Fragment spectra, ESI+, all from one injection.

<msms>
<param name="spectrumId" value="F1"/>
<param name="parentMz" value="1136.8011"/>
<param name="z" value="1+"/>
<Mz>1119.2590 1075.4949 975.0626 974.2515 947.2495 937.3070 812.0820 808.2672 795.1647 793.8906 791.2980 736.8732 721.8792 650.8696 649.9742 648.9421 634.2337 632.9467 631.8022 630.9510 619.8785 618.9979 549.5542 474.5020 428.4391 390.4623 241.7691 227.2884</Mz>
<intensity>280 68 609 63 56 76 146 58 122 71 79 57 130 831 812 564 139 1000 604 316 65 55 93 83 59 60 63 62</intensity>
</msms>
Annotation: Tentative composition C60H112NO18+. What was isolated is the M+2 isotope of that ion. It comes off at 62.0 min.

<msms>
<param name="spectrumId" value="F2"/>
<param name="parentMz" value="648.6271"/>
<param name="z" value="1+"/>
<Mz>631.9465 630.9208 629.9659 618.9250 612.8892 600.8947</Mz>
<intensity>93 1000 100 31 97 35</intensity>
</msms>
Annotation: Composition C42H82NO3+; not identified further. This scan alone may not settle the call. It comes off at 63.1 min.

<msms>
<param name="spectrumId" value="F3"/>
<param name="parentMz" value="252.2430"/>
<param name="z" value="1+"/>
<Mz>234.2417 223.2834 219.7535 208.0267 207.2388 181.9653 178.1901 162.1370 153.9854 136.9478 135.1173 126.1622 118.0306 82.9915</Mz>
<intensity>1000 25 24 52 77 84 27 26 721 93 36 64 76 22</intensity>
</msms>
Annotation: Composition C15H30N3+; not identified further. This scan alone may not settle the call. Some main peaks are unassigned, so the spectrum may be mixed. It comes off at 61.8 min.

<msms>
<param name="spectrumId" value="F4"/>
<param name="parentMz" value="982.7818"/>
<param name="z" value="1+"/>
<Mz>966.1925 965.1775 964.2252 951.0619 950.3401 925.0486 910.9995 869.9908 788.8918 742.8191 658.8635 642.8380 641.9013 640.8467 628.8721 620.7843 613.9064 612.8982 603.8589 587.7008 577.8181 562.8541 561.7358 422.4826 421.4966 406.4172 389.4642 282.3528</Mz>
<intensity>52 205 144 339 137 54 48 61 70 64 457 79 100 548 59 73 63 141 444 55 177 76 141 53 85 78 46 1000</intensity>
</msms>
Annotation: Tentative composition C64H104NO6+. This scan alone may not settle the call. Some main peaks are unassigned, so the spectrum may be mixed. It comes off at 63.1 min.

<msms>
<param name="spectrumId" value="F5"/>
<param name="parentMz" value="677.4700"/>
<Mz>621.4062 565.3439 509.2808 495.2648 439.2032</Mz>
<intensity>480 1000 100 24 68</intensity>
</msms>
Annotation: Tentative composition C43H66O4P+. It comes off at 62.3 min.
Assigned peaks: 621.4062 C39H58O4P+ (loss of C4H8) | 565.3439 C35H50O4P+ | 509.2808 C31H42O4P+ | 439.2032 C26H32O4P+

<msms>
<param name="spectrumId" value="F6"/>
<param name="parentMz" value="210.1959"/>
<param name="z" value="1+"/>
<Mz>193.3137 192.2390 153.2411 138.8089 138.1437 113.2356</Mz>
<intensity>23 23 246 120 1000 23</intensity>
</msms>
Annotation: Composition C12H24N3+; not identified further. This scan alone may not settle the call. Some main peaks are unassigned, so the spectrum may be mixed. It comes off at 63.1 min.

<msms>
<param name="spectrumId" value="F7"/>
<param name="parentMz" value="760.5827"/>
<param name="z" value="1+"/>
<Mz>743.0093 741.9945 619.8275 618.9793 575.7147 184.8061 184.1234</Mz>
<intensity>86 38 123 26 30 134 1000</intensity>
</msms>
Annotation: C42H83NO8P+; most likely C42H83NO8P as [M]+. No structure assigned. This scan alone may not settle the call. It comes off at 62.9 min.
Assigned peaks: 184.1234 C14H16+•

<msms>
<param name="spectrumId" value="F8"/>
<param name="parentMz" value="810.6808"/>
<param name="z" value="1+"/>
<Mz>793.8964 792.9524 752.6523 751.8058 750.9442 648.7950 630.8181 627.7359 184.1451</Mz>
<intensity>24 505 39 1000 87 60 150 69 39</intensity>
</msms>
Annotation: Tentative composition C48H92NO8+. Another ion of the same compound would help confirm this. Some main peaks are unassigned, so the spectrum may be mixed. It comes off at 61.9 min.

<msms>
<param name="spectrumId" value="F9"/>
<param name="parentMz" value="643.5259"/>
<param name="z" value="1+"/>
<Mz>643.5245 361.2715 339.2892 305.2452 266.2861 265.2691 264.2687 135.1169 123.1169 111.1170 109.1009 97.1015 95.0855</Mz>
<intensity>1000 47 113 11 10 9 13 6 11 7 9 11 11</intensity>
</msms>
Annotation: Tentative composition C39H72NaO5+. It comes off at 62.2 min.
Assigned peaks: 643.5245 C39H72NaO5+ (precursor) | 305.2452 C18H34NaO2+ | 135.1169 C10H15+ | 123.1169 C9H15+ | 111.1170 C8H15+ | 109.1009 C8H13+ | 97.1015 C7H13+ | 95.0855 C7H11+

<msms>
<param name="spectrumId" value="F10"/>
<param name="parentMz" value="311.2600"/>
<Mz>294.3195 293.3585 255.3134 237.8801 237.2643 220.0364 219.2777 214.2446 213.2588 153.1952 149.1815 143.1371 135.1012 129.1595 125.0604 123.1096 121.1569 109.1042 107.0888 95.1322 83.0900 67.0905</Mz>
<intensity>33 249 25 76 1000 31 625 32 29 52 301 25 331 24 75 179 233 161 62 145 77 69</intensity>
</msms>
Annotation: Composition C19H35O3+; not identified further. This scan alone may not settle the call. Some main peaks are unassigned, so the spectrum may be mixed. It comes off at 61.8 min.

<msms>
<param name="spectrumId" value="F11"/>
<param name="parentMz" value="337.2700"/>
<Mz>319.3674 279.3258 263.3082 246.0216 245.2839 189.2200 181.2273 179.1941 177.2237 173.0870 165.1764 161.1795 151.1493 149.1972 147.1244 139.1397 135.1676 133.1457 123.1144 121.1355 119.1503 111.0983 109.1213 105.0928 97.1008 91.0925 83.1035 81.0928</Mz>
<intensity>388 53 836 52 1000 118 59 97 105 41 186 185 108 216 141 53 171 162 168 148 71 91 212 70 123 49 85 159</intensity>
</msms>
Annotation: Low-mass fragments fit 151.1493 C11H19+, 147.1244 C5H15N4O+, 133.1457 C5H17N4+, 97.1008 C7H13+. No confident formula. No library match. It comes off at 62.4 min.

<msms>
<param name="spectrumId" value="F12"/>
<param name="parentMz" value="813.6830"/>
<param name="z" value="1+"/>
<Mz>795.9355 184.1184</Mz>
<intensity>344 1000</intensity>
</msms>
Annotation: Tentative composition C47H94N2O6P+. This scan alone may not settle the call. Some main peaks are unassigned, so the spectrum may be mixed. It comes off at 61.3 min.

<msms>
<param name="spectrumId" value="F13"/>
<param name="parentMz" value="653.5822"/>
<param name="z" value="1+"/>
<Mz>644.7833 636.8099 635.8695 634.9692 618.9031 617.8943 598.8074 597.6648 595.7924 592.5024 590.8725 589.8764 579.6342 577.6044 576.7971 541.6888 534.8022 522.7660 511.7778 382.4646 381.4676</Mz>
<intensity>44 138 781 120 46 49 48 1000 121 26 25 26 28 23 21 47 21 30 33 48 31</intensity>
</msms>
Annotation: Likely inorganic or metal-containing ion. This scan alone may not settle the call. It comes off at 61.9 min.

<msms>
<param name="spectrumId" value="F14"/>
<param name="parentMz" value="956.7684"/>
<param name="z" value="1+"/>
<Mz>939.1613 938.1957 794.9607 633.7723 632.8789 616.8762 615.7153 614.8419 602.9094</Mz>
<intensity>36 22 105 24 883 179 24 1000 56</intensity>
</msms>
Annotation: Tentative composition C62H102NO6+. Some main peaks are unassigned, so the spectrum may be mixed. It comes off at 63.0 min.

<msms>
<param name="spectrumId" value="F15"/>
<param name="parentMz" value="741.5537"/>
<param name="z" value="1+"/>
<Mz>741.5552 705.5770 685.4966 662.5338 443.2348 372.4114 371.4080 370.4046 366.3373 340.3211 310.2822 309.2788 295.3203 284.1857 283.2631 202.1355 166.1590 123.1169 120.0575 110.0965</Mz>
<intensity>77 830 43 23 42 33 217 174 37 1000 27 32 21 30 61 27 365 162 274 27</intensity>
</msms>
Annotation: Losses from the precursor: HCl to 705.5770. Low-mass fragments fit 166.1590 C11H20N+, 123.1169 C9H15+. No confident formula. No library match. It comes off at 62.0 min.

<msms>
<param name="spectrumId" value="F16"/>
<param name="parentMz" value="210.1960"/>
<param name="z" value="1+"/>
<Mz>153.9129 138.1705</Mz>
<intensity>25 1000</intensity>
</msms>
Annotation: Composition C12H24N3+; not identified further. This scan alone may not settle the call. Some main peaks are unassigned, so the spectrum may be mixed. It comes off at 62.1 min.

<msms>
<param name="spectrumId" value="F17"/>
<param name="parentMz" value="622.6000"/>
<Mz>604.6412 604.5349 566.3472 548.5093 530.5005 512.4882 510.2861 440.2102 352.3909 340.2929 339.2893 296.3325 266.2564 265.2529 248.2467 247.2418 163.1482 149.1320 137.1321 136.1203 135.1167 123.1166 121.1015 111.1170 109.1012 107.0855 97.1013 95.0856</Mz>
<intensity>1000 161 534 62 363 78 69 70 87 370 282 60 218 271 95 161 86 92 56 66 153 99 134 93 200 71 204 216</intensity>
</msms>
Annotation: Low-mass fragments fit 163.1482 C12H19+, 149.1320 C11H17+, 137.1321 C10H17+, 135.1167 C10H15+, 123.1166 C9H15+, 121.1015 C9H13+, 111.1170 C8H15+, 109.1012 C8H13+, 107.0855 C8H11+, 97.1013 C7H13+, 95.0856 C7H11+. No confident formula. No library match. It comes off at 62.4 min.

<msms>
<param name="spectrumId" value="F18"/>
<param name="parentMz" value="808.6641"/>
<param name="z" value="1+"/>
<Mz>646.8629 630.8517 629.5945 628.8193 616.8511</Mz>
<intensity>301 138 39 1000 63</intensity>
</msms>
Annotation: Composition C48H90NO8+; not identified further. This scan alone may not settle the call. Some main peaks are unassigned, so the spectrum may be mixed. It comes off at 61.2 min.

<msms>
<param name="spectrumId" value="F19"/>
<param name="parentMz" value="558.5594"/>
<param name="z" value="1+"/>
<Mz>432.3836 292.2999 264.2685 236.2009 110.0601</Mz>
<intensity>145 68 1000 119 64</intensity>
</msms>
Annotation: Ranked ion formulas (unconfirmed): C38H72NO+ (85% of fragment height). If C38H72NO+: main product ions: 292.2999 C20H38N+, 264.2685 C18H34N+, 236.2009 C15H26NO+, 110.0601 C6H8NO+. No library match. It comes off at 62.3 min.

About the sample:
Sample origin: Homo sapiens
Instrument: LTQ Orbitrap Velos
Study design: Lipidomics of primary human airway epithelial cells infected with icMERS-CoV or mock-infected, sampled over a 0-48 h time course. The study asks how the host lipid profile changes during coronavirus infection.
Sample: method: lipidomics LC-MS/MS positive mode, HSS T3 column, LTQ Orbitrap Velos; material: primary human airway epithelial cells; treatment: icMERS-CoV infection; time: 48 h
Dataset: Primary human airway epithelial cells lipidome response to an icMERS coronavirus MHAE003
